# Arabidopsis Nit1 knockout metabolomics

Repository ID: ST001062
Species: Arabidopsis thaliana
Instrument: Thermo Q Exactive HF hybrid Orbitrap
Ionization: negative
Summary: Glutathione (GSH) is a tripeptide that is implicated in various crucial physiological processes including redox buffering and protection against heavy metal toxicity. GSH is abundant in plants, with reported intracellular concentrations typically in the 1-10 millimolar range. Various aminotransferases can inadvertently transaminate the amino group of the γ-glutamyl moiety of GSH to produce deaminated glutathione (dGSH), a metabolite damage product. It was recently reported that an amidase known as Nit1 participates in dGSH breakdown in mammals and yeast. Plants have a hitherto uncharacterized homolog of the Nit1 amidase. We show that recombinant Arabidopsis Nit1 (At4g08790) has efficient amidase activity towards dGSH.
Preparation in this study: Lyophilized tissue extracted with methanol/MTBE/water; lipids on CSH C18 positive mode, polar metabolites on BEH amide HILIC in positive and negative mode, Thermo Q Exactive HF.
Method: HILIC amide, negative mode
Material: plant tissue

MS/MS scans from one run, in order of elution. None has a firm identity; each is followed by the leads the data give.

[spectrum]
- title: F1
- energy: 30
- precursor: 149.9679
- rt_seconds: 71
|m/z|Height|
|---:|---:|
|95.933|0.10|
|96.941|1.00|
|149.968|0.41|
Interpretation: Ranked ion formulas (unconfirmed): C3H4NO2S2- 0.75. Top candidate: [M-H]- of C3H5NO2S2.

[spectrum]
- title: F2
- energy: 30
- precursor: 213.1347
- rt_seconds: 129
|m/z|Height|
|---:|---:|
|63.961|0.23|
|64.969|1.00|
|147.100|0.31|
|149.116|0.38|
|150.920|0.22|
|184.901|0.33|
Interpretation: Mass differences fit CH2O2 + H2O to 149.116.

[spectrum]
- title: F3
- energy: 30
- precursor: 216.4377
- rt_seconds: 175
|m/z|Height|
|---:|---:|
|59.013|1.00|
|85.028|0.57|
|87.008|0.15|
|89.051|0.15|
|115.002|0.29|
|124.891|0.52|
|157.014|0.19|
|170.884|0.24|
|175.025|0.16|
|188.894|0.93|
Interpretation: Unassigned.

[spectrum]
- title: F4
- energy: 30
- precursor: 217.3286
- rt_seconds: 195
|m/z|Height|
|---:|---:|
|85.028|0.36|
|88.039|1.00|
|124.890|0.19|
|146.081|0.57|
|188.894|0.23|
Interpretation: Unassigned.

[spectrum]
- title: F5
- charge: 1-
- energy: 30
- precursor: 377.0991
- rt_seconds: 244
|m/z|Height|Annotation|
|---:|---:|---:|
|60.954|0.06||
|61.987|0.24||
|71.012|0.07|C3H3O2-|
|101.023|0.07|C4H5O3-|
|112.987|0.21|C4HO4-|
|113.024|0.06|C5H5O3-|
|153.018|0.48|C7H5O4-|
|161.045|0.09|C6H9O5-|
|168.042|1.00||
|169.050|0.42|C8H9O4-|
|179.070|0.08|C10H11O3- (loss of C6H11ClO5)|
|223.195|0.05||
|331.105|0.73||
|365.208|0.05||
Interpretation: Tentative composition C16H22ClO8-.

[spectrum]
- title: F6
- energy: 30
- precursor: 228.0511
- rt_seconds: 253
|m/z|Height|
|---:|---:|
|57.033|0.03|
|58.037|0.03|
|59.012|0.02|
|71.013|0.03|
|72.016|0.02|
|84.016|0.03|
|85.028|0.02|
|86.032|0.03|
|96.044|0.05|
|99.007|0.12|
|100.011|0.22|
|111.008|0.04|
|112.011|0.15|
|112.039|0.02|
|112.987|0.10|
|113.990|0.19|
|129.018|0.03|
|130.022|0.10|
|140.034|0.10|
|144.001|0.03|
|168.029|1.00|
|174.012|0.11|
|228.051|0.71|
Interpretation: Mass differences fit C2H4O2 to 168.029. Ranked ion formulas (unconfirmed): C9H10NO6- 0.66. Top candidate: [M-H]- of C9H11NO6. Assuming C9H10NO6-: fragment formulas: 168.029 C7H6NO4-, 140.034 C6H6NO3-, 112.987 C4HO4-, 99.007 C4H3O3-, 96.044 C5H6NO-. The spectrum may be mixed.

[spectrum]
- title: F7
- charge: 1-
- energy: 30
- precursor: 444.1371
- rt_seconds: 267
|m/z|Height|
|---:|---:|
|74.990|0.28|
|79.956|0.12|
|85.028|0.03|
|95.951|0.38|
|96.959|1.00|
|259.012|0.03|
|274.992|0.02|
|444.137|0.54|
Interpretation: Ranked ion formulas (unconfirmed): C18H27N3O6PS- 0.24.

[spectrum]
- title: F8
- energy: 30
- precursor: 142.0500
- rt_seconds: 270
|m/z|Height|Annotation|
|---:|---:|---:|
|84.008|0.06|C3H2NO2- (loss of C3H6O)|
|98.024|1.00|C4H4NO2- (loss of C2H4O)|
|99.925|0.03||
|112.039|0.09|C5H6NO2- (loss of CH2O)|
|142.050|0.10|precursor|
Interpretation: C6H8NO3-; most likely C6H9NO3 as [M-H]-. No structure assigned.

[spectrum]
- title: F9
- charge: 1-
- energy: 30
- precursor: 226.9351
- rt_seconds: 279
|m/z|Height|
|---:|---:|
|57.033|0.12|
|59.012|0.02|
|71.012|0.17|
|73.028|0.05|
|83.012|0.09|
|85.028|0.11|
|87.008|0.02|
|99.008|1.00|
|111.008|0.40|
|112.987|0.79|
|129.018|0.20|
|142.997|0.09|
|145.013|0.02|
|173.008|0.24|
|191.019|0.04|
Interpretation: Unknown. The spectrum may be mixed.

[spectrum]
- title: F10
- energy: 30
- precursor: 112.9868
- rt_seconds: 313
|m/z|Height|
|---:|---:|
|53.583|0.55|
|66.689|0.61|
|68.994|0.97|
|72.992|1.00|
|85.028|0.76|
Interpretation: Tentative composition C4HO4-.

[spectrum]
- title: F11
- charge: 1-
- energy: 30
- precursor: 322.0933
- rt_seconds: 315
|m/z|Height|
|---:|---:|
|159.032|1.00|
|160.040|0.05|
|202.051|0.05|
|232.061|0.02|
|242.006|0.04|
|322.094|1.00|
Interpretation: Ranked ion formulas (unconfirmed): C15H16NO7- 0.89. Top candidate: [M-H]- of C15H17NO7. Assuming C15H16NO7-: fragment formulas: 202.051 C11H8NO3-, 160.040 C9H6NO2-.

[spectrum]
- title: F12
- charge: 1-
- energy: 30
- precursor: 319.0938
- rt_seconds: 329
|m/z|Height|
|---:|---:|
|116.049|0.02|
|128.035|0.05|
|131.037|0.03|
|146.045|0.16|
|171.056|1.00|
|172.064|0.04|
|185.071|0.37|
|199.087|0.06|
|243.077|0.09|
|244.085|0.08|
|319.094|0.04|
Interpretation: Ranked ion formulas (unconfirmed): C15H15N2O6- 0.63. Top candidate: [M-H]- of C15H16N2O6. Assuming C15H15N2O6-: assigned ions: 243.077 C13H11N2O3-, 199.087 C12H11N2O-, 185.071 C11H9N2O-, 171.056 C10H7N2O-, 146.045 C5H8NO4-, 128.035 C5H6NO3-.

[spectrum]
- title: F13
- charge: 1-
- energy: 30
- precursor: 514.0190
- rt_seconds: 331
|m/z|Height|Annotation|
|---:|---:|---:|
|74.990|0.02||
|95.951|0.03||
|96.959|0.38|HO4S-|
|192.052|0.61|C7H14NOS2-|
|241.002|0.32||
|259.013|0.33||
|274.991|0.06||
|434.062|1.00||
|434.113|0.02||
Interpretation: Tentative composition C16H20NO12S3-. This ion alone may not settle the call.

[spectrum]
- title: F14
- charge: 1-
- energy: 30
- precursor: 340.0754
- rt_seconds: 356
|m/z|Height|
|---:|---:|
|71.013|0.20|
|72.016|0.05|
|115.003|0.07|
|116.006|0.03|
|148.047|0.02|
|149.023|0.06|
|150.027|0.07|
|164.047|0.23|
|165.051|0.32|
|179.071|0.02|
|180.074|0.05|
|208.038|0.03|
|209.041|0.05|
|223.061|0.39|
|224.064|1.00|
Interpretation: Composition C15H15O9-; not identified further. What was isolated is the M+1 isotope of that ion.

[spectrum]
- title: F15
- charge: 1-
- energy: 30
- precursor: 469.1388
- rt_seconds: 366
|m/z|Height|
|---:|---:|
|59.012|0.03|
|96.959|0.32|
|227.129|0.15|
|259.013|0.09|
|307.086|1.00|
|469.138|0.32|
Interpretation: Ranked ion formulas (unconfirmed): C19H25N4O8S- 0.11.

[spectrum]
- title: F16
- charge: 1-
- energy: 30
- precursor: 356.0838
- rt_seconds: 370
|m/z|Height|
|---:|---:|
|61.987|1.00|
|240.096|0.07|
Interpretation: Not annotated.
